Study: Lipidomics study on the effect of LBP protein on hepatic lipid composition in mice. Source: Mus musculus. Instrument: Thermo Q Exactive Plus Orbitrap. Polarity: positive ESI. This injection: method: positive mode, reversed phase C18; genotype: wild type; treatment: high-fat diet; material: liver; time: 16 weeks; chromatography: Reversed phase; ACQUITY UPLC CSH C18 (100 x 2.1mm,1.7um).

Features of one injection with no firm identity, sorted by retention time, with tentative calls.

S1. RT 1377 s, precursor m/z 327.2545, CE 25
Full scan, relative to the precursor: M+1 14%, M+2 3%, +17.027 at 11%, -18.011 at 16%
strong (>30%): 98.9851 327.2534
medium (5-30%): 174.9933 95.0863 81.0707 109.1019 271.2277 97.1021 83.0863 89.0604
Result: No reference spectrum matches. No confident formula. Low-mass fragments fit 109.1019 C8H13+, 97.1021 C7H13+, 95.0863 C7H11+, 89.0604 C4H9O2+, 83.0863 C6H11+, 81.0707 C6H9+.

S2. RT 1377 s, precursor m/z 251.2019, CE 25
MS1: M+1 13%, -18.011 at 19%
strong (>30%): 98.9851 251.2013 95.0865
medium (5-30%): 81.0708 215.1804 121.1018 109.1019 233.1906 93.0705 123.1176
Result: The ion is C16H27O2+.
Peak formulas, by exact mass: 81.0708 = C6H9+ (loss of C10H18O2) | 93.0705 = C7H9+ (loss of C9H18O2) | 95.0865 = C7H11+ (loss of C9H16O2) | 109.1019 = C8H13+ (loss of C8H14O2) | 121.1018 = C9H13+ (loss of C7H14O2) | 123.1176 = C9H15+ (loss of C7H12O2) | 215.1804 = C16H23+ (loss of 2 H2O) | 251.2013 = precursor

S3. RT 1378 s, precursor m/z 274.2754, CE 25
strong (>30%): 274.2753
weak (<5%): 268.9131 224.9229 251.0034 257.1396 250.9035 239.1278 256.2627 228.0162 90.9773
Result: Best ion formula, uncertain: C16H36NO2+. A better scan would help confirm this. The spectrum may be mixed.

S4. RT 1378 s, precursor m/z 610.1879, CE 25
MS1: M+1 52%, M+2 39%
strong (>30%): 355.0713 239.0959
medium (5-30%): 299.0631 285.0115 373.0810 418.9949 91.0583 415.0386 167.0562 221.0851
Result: Reads as siloxane background ion.

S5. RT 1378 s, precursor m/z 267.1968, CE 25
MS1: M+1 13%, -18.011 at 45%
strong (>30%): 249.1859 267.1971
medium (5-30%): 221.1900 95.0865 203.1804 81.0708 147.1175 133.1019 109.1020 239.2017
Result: The ion is C16H27O3+.
Peak formulas, by exact mass: 81.0708 = C6H9+ (loss of C10H18O3) | 95.0865 = C7H11+ (loss of C9H16O3) | 109.1020 = C8H13+ (loss of C8H14O3) | 133.1019 = C10H13+ (loss of C6H14O3) | 147.1175 = C11H15+ (loss of C5H12O3) | 203.1804 = C15H23+ (loss of CH2O2 + H2O) | 239.2017 = C15H27O2+ (loss of CO) | 267.1971 = precursor

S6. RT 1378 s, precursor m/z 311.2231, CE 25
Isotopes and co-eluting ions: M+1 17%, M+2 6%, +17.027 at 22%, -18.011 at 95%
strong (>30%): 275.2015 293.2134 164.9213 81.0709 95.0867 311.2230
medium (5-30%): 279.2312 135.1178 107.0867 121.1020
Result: The ion is C18H31O4+.
Peak formulas, by exact mass: 81.0709 = C6H9+ | 95.0867 = C7H11+ | 107.0867 = C8H11+ | 121.1020 = C9H13+ (loss of C9H18O4) | 135.1178 = C10H15+ (loss of C8H16O4) | 293.2134 = C18H29O3+ (loss of H2O) | 311.2230 = precursor

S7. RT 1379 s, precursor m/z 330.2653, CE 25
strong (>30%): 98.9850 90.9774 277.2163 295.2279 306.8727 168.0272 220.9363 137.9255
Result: C18H36NO4+; most likely C18H32O4 as [M+NH4]+. No structure assigned. Some main peaks are unassigned, so the spectrum may be mixed. The spectrum may be mixed.

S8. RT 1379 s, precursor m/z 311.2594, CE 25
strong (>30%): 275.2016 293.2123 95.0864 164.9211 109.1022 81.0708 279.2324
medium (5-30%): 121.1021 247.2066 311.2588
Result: Best ion formula, uncertain: C19H35O3+. The call may need more than this one scan. The spectrum may be mixed.
Peak formulas, by exact mass: 81.0708 = C6H9+ | 95.0864 = C7H11+ | 109.1022 = C8H13+ | 121.1021 = C9H13+ (loss of C10H22O3) | 311.2588 = precursor
